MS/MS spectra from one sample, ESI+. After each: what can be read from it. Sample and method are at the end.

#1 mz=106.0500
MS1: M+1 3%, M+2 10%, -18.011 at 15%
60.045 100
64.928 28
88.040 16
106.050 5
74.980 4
[M+H]+ of C3H7NO3; best candidate, uncertain: SERINE, NC(CO)C(=O)O. Retention time: 13.7 min. Energy setting: 30.
Candidates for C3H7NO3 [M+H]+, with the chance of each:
- SERINE, NC(CO)C(=O)O (62%)
- other (38%)
Peak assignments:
- 60.045 C2H6NO+
- 88.040 C3H6NO2+
- 106.050 C3H8NO3+ (precursor)

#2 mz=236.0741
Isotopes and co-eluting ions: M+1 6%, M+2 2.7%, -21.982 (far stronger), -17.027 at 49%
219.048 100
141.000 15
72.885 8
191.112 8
Tentative composition C12H14NO2S+. Retention time: 13.7 min. Energy setting: 30.
Peak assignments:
- 141.000 C6H5O2S+
- 219.048 C12H11O2S+

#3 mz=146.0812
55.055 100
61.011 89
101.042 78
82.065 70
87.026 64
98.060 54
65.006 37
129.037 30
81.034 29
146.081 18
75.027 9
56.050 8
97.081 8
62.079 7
[M+H]+ of C6H11NO3; a weak lead is N-Isobutyrylglycine, CC(C)C(=O)NCC(=O)O or something close to it. The spectrum may be mixed. Retention time: 13.7 min. Energy setting: 30.

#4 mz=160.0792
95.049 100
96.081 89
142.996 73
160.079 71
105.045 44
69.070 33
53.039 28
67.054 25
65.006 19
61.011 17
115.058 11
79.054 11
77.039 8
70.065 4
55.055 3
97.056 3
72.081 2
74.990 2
[M+H]+ of C7H13NOS; best candidate, uncertain: 6-methylsulfinylhexanenitrile, C[S+]([O-])CCCCCC#N. Retention time: 13.7 min. Energy setting: 30.
Candidates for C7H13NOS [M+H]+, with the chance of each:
- 6-methylsulfinylhexanenitrile, C[S+]([O-])CCCCCC#N (52%)
- 6-(methylthio)hexanenitrile oxide, CSCCCCCC#[N+][O-] (7%)
- other (41%)
Peak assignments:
- 53.039 C4H5+
- 61.011 C2H5S+
- 65.006 CH5OS+
- 67.054 C5H7+
- 69.070 C5H9+
- 70.065 C4H8N+
- 77.039 C6H5+
- 79.054 C6H7+
- 95.049 C6H7O+
- 96.081 C6H10N+
- 115.058 C6H11S+
- 160.079 C7H14NOS+ (precursor)

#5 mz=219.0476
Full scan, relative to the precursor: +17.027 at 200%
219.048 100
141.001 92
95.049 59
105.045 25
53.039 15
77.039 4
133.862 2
[M+H]+ of C12H10O2S, probably Diphenylsulfone, O=S(=O)(c1ccccc1)c1ccccc1. Class: Benzene and substituted derivatives. Retention time: 13.7 min. Energy setting: 30.
Candidates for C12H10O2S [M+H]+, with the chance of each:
- Diphenylsulfone, O=S(=O)(c1ccccc1)c1ccccc1 (90%)
- other (10%)
Peak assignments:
- 53.039 C4H5+
- 77.039 C6H5+ phenyl
- 95.049 C6H7O+
- 141.001 C6H5O2S+ (piece *S(=O)(=O)c1ccccc1)
- 219.048 C12H11O2S+ (precursor)

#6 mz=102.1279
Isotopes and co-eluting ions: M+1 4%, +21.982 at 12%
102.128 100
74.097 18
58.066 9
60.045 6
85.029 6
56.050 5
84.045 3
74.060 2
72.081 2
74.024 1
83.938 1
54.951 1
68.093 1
[M+H]+ of C6H15N; best candidate, uncertain: Triethylamine, CCN(CC)CC. Class: Organonitrogen compounds. Retention time: 13.7 min. Energy setting: 30.
Candidates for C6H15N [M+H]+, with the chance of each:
- Triethylamine, CCN(CC)CC (69%)
- hexylamine, CCCCCCN (5%)
- other (26%)
Peak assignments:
- 58.066 C3H8N+
- 72.081 C4H10N+
- 74.097 C4H12N+
- 102.128 C6H16N+ (precursor)

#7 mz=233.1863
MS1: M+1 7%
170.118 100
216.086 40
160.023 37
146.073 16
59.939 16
Tentative composition C11H25N2O3+. Some main peaks are unassigned, so the spectrum may be mixed. Retention time: 13.7 min. Energy setting: 30.

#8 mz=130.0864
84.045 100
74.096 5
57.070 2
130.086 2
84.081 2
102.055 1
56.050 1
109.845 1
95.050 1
[M+H]+ of C6H11NO2; best candidate, uncertain: Pipecolic acid, O=C(O)C1CCCCN1. The spectrum may be mixed. Retention time: 13.7 min. Energy setting: 30.
Candidates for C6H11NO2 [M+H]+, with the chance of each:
- Pipecolic acid, O=C(O)C1CCCCN1 (64%)
- other (36%)
Peak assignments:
- 74.096 C4H12N+
- 84.045 C4H6NO+
- 130.086 C6H12NO2+ (precursor)

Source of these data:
Organism or sample type: Arabidopsis thaliana
Acquired on: Thermo Q Exactive HF hybrid Orbitrap
Material: plant tissue
Method: HILIC amide, positive mode
Dataset: Arabidopsis Nit1 knockout metabolomics
